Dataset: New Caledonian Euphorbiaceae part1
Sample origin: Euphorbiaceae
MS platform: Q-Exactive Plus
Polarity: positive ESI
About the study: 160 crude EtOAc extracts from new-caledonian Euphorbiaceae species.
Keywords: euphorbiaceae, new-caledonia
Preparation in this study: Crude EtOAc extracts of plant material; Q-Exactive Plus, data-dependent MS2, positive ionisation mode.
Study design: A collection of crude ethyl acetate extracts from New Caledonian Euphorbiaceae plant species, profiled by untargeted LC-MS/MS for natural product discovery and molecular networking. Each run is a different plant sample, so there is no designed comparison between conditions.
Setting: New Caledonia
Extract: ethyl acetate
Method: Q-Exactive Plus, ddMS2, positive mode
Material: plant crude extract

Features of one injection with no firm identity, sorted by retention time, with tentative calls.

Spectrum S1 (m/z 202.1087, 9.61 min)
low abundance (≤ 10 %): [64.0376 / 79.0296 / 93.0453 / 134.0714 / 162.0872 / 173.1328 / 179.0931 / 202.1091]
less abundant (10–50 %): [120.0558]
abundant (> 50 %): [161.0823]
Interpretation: Fragments with one fitting formula: 120.0558 C6H6N3+.

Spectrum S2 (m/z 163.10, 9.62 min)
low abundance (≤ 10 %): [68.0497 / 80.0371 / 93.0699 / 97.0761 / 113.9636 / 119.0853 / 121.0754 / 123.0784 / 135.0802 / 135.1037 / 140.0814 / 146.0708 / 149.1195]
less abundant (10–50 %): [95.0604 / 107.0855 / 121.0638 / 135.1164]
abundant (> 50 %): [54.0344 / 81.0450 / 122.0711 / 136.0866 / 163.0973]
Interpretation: Fragments with one fitting formula: 119.0853 C9H11+, 107.0855 C8H11+, 93.0699 C7H9+, 81.0450 C4H5N2+, 54.0344 C3H4N+.

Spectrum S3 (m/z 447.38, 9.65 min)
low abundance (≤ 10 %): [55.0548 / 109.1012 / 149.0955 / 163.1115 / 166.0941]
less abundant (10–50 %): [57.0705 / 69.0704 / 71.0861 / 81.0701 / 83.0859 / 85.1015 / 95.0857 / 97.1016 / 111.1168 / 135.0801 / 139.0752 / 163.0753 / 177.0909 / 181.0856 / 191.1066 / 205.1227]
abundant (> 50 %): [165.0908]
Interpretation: Fragments with one fitting formula: 111.1168 C8H15+, 109.1012 C8H13+, 97.1016 C7H13+, 95.0857 C7H11+, 85.1015 C6H13+, 83.0859 C6H11+, 81.0701 C6H9+, 71.0861 C5H11+, 69.0704 C5H9+, 57.0705 C4H9+, 55.0548 C4H7+.

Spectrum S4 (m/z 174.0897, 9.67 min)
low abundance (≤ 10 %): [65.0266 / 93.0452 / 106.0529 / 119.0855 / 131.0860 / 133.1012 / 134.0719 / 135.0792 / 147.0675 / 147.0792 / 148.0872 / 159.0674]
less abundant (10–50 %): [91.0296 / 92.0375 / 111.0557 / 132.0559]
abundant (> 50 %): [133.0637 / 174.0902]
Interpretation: Fragments with one fitting formula: 132.0559 C7H6N3+, 119.0855 C9H11+, 111.0557 C5H7N2O+.

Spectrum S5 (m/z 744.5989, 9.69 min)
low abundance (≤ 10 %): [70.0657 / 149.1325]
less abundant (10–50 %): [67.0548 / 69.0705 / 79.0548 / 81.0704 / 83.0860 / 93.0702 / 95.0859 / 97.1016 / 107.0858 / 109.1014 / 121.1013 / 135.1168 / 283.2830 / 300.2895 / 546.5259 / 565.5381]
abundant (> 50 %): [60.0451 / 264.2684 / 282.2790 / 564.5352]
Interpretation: Fragments with one fitting formula: 149.1325 C11H17+, 135.1168 C10H15+, 109.1014 C8H13+, 107.0858 C8H11+, 97.1016 C7H13+, 95.0859 C7H11+, 93.0702 C7H9+, 83.0860 C6H11+, 81.0704 C6H9+, 79.0548 C6H7+, 70.0657 C4H8N+, 69.0705 C5H9+, 67.0548 C5H7+, 60.0451 C2H6NO+.

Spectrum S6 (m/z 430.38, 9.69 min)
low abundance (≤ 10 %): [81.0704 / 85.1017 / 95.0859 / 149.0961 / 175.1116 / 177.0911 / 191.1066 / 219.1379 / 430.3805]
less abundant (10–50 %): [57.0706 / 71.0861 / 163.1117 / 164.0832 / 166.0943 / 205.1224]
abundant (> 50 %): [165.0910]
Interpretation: Fragments with one fitting formula: 85.1017 C6H13+, 71.0861 C5H11+, 57.0706 C4H9+. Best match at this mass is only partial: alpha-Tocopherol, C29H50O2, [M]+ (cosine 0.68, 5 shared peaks).

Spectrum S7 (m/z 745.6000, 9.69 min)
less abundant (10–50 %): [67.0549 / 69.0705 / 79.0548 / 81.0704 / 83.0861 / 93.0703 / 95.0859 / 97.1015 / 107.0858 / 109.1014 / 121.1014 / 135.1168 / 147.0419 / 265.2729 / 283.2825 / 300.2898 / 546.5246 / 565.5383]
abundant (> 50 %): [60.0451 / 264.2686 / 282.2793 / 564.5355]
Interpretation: A weak lead: HexCer 36:1;O3, C42H81NO9, [M+H]+. The selected precursor is its M+1 isotope peak.

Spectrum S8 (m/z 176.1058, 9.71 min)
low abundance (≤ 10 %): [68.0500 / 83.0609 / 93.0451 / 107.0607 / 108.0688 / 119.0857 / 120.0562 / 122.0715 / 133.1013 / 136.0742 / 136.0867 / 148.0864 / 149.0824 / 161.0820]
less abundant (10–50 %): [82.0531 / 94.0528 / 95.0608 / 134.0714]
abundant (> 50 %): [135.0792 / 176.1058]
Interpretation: Fragments with one fitting formula: 136.0867 C7H10N3+, 134.0714 C7H8N3+, 133.1013 C10H13+, 122.0715 C6H8N3+, 119.0857 C9H11+, 107.0607 C6H7N2+, 68.0500 C4H6N+.

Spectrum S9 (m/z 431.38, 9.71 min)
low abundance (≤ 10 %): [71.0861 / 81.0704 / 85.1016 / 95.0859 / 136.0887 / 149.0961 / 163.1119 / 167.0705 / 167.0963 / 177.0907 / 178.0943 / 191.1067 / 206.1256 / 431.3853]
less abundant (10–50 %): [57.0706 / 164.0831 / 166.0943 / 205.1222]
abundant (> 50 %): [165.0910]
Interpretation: Fragments with one fitting formula: 71.0861 C5H11+, 57.0706 C4H9+.

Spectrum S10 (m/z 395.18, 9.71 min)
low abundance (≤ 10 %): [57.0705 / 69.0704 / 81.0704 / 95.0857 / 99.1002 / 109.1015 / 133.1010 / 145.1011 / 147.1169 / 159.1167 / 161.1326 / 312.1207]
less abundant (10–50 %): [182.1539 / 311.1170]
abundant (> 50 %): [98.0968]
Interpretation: Fragments with one fitting formula: 159.1167 C12H15+, 147.1169 C11H15+, 145.1011 C11H13+, 98.0968 C6H12N+, 95.0857 C7H11+, 81.0704 C6H9+, 57.0705 C4H9+.

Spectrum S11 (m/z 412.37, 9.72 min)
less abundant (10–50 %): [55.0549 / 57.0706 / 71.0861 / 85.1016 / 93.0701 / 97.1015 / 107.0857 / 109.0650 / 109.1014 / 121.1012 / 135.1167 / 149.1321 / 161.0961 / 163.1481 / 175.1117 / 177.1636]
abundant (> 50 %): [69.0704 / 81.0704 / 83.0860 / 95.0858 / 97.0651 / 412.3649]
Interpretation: Fragments with one fitting formula: 163.1481 C12H19+, 149.1321 C11H17+, 135.1167 C10H15+, 109.1014 C8H13+, 109.0650 C7H9O+, 107.0857 C8H11+, 97.1015 C7H13+, 97.0651 C6H9O+, 95.0858 C7H11+, 93.0701 C7H9+, 85.1016 C6H13+, 83.0860 C6H11+, 81.0704 C6H9+, 71.0861 C5H11+, 69.0704 C5H9+, 57.0706 C4H9+, 55.0549 C4H7+.

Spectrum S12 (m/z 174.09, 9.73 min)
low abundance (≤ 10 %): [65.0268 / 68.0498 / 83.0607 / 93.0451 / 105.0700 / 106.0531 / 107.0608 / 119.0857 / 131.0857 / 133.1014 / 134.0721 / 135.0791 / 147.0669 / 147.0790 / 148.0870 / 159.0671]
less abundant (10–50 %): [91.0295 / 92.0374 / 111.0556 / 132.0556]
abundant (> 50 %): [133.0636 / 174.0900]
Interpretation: Fragments with one fitting formula: 132.0556 C7H6N3+, 119.0857 C9H11+.

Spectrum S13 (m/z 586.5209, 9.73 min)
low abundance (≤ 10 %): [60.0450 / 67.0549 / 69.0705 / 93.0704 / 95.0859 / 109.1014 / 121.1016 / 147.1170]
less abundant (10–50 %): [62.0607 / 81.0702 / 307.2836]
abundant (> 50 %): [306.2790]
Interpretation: Fragments with one fitting formula: 95.0859 C7H11+, 81.0702 C6H9+, 69.0705 C5H9+, 67.0549 C5H7+, 62.0607 C2H8NO+, 60.0450 C2H6NO+.

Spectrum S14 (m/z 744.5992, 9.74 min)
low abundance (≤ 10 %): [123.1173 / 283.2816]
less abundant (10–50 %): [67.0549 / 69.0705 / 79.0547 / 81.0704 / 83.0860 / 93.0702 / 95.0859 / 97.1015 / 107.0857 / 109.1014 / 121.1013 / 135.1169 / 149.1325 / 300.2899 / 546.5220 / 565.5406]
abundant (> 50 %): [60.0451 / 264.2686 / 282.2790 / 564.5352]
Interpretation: Fragments with one fitting formula: 149.1325 C11H17+, 135.1169 C10H15+, 123.1173 C9H15+, 109.1014 C8H13+, 107.0857 C8H11+, 97.1015 C7H13+, 95.0859 C7H11+, 93.0702 C7H9+, 83.0860 C6H11+, 81.0704 C6H9+, 79.0547 C6H7+, 69.0705 C5H9+, 67.0549 C5H7+, 60.0451 C2H6NO+.

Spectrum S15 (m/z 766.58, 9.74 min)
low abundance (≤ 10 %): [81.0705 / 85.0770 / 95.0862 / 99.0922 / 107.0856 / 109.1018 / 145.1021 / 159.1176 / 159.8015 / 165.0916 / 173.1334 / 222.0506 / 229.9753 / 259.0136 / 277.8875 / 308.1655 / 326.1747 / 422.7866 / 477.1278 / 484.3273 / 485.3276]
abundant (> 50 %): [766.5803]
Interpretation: Fragments with one fitting formula: 173.1334 C13H17+, 159.1176 C12H15+, 145.1021 C11H13+, 109.1018 C8H13+, 107.0856 C8H11+, 99.0922 C5H11N2+, 95.0862 C7H11+, 85.0770 C4H9N2+, 81.0705 C6H9+.

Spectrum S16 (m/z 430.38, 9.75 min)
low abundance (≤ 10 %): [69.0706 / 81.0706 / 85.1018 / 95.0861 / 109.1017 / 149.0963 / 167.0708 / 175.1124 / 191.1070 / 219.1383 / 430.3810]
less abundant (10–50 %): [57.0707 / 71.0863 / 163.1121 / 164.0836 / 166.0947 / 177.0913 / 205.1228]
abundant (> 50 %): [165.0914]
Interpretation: Fragments with one fitting formula: 95.0861 C7H11+, 85.1018 C6H13+, 71.0863 C5H11+, 57.0707 C4H9+. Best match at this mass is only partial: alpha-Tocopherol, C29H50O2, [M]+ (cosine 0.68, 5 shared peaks).

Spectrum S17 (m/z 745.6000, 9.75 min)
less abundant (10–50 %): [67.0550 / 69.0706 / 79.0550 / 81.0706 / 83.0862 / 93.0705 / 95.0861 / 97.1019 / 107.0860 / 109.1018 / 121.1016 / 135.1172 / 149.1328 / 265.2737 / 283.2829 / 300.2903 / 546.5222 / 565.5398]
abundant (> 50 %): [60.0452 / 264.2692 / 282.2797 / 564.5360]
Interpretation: Probably HexCer 36:1;O3, C42H81NO9, as [M+H]+. The selected precursor is its M+1 isotope peak.

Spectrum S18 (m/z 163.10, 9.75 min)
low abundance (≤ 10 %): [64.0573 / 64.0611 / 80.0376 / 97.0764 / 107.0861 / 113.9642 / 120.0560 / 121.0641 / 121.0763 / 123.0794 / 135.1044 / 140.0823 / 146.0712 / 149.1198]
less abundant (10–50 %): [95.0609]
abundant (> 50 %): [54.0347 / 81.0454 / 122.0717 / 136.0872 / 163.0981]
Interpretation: Fragments with one fitting formula: 136.0872 C7H10N3+, 122.0717 C6H8N3+, 95.0609 C5H7N2+, 81.0454 C4H5N2+, 54.0347 C3H4N+.

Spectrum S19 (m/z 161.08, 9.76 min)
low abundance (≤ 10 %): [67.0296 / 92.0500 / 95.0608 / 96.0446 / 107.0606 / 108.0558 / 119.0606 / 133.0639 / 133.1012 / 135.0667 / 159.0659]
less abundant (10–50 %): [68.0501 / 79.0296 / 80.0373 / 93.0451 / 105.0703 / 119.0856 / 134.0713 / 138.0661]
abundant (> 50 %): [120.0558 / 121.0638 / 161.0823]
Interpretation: Fragments with one fitting formula: 96.0446 C5H6NO+, 93.0451 C5H5N2+, 79.0296 C4H3N2+, 68.0501 C4H6N+, 67.0296 C3H3N2+.

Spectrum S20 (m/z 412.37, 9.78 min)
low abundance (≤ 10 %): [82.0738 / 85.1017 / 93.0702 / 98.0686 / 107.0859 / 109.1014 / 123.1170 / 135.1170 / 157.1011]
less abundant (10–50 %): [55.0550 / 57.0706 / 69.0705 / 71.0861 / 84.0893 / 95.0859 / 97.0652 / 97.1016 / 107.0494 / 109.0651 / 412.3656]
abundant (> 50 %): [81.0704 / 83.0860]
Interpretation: Fragments with one fitting formula: 157.1011 C12H13+, 135.1170 C10H15+, 109.1014 C8H13+, 109.0651 C7H9O+, 107.0859 C8H11+, 107.0494 C7H7O+, 97.1016 C7H13+, 97.0652 C6H9O+, 95.0859 C7H11+, 93.0702 C7H9+, 85.1017 C6H13+, 83.0860 C6H11+, 81.0704 C6H9+, 71.0861 C5H11+, 69.0705 C5H9+, 57.0706 C4H9+, 55.0550 C4H7+.

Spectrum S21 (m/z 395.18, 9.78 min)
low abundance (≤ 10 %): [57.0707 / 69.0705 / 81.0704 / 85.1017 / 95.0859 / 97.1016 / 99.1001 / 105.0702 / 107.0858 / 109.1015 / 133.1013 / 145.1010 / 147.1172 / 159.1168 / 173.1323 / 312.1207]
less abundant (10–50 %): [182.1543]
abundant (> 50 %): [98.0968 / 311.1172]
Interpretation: Fragments with one fitting formula: 159.1168 C12H15+, 147.1172 C11H15+, 145.1010 C11H13+, 109.1015 C8H13+, 98.0968 C6H12N+, 95.0859 C7H11+, 81.0704 C6H9+, 69.0705 C5H9+, 57.0707 C4H9+.

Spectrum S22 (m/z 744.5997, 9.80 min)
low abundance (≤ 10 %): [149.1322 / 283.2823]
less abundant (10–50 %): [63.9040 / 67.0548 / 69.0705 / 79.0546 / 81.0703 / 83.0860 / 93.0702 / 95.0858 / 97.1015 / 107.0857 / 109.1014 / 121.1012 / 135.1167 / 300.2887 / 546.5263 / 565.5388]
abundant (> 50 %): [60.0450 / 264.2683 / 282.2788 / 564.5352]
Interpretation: Fragments with one fitting formula: 149.1322 C11H17+, 135.1167 C10H15+, 109.1014 C8H13+, 107.0857 C8H11+, 97.1015 C7H13+, 95.0858 C7H11+, 93.0702 C7H9+, 83.0860 C6H11+, 81.0703 C6H9+, 79.0546 C6H7+, 69.0705 C5H9+, 67.0548 C5H7+, 60.0450 C2H6NO+.
